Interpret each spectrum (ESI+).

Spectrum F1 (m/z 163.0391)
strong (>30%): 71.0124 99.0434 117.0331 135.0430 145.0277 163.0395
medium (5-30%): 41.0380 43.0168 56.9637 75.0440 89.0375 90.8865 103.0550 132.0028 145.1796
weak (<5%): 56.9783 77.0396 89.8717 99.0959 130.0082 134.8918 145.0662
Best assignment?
Fragment formulas: 145.0277 C9H5O2+, 135.0430 C8H7O2+, 117.0331 C8H5O+. Ion formula C9H7O3+; adduct and structure open. Elutes at 1.0 min.

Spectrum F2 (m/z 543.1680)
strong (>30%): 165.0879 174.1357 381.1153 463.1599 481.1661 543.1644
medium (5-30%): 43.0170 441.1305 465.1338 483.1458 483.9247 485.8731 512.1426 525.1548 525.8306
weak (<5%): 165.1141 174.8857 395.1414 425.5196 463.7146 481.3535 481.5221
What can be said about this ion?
Peaks explained: 481.1661 C21H30NaO11+, 165.0879 C8H14NaO2+, 43.0170 C2H3O+. Tentative composition C22H32NaO14+. Elutes at 0.7 min.

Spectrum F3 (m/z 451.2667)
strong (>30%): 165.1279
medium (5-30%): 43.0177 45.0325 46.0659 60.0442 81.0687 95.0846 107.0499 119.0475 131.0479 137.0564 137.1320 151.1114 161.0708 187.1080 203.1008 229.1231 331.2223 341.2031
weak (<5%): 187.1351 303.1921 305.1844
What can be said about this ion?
Small ions: 165.1279 C11H17O+, 137.1320 C10H17+, 107.0499 C7H7O+, 60.0442 C2H6NO+, 46.0659 C2H8N+, 45.0325 C2H5O+, 43.0177 C2H3O+. Elutes at 5.5 min.

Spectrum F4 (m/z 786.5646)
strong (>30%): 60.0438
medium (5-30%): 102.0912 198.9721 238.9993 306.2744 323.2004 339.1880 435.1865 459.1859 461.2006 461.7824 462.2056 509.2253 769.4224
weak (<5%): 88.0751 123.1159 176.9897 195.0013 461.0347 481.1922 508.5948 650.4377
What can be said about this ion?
Assigned ions: 323.2004 C22H27O2+, 102.0912 C5H12NO+, 60.0438 C2H6NO+. A weak lead: PS 37:1, C43H82NO10P, [M+H-H2O]+. Elutes at 9.8 min.

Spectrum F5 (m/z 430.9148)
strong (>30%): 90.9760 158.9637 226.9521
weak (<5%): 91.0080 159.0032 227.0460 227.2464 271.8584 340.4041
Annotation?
Reads as inorganic or metal-containing ion. Elutes at 9.8 min.

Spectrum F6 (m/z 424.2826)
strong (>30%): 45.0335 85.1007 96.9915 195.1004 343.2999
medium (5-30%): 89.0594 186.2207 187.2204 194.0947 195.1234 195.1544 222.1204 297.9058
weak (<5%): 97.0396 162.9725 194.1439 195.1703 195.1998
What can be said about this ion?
Tentative formulas, best first: C20H43NO6P+, score 0.43. Small ions: 89.0594 C4H9O2+, 85.1007 C6H13+, 45.0335 C2H5O+. Elutes at 5.0 min.

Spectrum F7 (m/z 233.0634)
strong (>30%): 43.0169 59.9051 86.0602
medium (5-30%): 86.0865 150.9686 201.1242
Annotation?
Small ions: 86.0602 C4H8NO+, 43.0169 C2H3O+. Elutes at 0.5 min.

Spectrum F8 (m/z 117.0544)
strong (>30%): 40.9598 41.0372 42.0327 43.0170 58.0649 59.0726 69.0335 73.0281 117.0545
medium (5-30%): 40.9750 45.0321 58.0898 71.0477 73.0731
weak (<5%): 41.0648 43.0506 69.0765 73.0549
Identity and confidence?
Assigned ions: 73.0281 C3H5O2+, 69.0335 C4H5O+, 43.0170 C2H3O+. Ion C5H9O3+, likely [M+H]+ of C5H8O3; structure open. Elutes at 0.5 min.

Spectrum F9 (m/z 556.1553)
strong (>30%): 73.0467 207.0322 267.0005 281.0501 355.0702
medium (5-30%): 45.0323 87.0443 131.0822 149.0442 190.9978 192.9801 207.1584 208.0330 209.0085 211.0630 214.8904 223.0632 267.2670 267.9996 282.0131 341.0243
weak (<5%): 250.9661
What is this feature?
Small ions: 87.0443 C4H7O2+, 45.0323 C2H5O+. Elutes at 4.0 min.

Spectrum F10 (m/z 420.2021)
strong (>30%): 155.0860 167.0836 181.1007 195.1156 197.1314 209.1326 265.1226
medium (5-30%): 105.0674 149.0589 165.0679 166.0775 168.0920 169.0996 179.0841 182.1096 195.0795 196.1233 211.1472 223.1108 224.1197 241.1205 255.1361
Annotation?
Assigned ions: 209.1326 C16H17+, 195.1156 C15H15+. Ion C22H30NO7+, likely [M+NH4]+ of C22H26O7; structure open. Elutes at 2.3 min.
Ranked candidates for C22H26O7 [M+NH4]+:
  C=C1CC23CC1CCC2C12OC(=O)C(C)(C4OC4C1OC(C)=O)C2C3C(=O)OC (6%)
  C=C1CC23CC1(OC(C)=O)CCC2C12CCC(=O)C(C)(C(=O)O1)C2C3C(=O)OC (6%)
  not listed (88%)

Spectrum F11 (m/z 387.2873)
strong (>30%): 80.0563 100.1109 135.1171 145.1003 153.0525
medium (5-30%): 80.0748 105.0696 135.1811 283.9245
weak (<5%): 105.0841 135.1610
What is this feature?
Main product ions: 153.0525 C6H10NaO3+, 145.1003 C11H13+, 135.1171 C10H15+, 105.0696 C8H9+. A weak lead: MG O-20:4, C23H40O3, [M+Na]+. Elutes at 5.5 min.

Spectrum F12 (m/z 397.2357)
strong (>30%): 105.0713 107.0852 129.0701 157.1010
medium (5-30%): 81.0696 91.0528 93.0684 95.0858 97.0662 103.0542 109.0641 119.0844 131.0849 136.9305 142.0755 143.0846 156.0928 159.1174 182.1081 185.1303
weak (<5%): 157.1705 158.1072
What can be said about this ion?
Fragment formulas: 157.1010 C12H13+, 129.0701 C10H9+. Tentative composition C25H33O4+. Elutes at 4.6 min.

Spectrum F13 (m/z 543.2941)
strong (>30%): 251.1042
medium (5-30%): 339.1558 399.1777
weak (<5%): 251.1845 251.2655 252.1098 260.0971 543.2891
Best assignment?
Tentative formulas, best first: C24H48O11P+, score 0.21. Elutes at 4.6 min.

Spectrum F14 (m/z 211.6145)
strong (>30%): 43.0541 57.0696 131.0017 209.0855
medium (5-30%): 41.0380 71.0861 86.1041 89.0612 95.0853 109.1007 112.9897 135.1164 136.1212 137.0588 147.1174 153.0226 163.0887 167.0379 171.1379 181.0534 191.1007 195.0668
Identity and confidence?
Not annotated. Elutes at 3.8 min.

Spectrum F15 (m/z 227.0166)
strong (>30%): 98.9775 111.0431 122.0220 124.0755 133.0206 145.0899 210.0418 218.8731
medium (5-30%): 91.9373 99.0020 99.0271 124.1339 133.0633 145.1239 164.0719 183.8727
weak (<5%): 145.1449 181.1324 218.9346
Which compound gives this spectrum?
Tentative composition C7H8NaO7+. Another ion of the same compound would help confirm this. Some main peaks are unassigned, so the spectrum may be mixed. Elutes at 0.6 min.

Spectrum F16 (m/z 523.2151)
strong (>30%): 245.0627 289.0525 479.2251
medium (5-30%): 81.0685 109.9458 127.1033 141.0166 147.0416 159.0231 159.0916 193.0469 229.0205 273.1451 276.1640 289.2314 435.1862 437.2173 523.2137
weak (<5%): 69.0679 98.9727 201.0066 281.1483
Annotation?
Fragment formulas: 479.2251 C23H36NaO9+, 437.2173 C23H33O8+, 245.0627 C8H14NaO7+, 141.0166 C4H6NaO4+. Tentative composition C24H36NaO11+. Elutes at 1.6 min.

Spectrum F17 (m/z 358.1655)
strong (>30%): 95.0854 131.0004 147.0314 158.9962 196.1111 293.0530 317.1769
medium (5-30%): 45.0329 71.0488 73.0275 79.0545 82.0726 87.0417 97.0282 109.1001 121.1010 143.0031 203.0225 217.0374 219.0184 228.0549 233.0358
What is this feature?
Mass differences fit C6H10O5 to 196.1111. Small ions: 121.1010 C9H13+, 95.0854 C7H11+, 79.0545 C6H7+, 73.0275 C3H5O2+, 45.0329 C2H5O+. Elutes at 2.0 min.

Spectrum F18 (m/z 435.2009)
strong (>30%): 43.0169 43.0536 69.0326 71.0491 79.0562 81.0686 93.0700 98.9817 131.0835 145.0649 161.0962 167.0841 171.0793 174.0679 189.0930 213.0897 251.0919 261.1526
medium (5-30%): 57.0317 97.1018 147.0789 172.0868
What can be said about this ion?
Assigned ions: 167.0841 C13H11+, 161.0962 C11H13O+, 43.0536 C3H7+. Tentative composition C23H31O8+. Elutes at 3.0 min.

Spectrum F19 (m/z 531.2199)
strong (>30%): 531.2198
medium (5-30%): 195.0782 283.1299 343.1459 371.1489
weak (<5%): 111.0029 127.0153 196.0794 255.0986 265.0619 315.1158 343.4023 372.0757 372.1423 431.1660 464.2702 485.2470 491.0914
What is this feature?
Tentatively Nortrilobolide, CC=C(C)C(=O)OC1CC2C(=C1C)C1OC(=O)C(C)(O)C1(O)C(OC(=O)CCC)CC2(C)OC(C)=O (C26H36O10, [M+Na]+). Another ion of the same compound would help confirm this. Elutes at 2.7 min.

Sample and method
Sample origin: Thapsia garganica
Preparation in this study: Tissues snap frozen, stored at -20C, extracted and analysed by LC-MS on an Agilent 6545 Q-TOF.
Data set: Thapsia Chemical Defense
Repository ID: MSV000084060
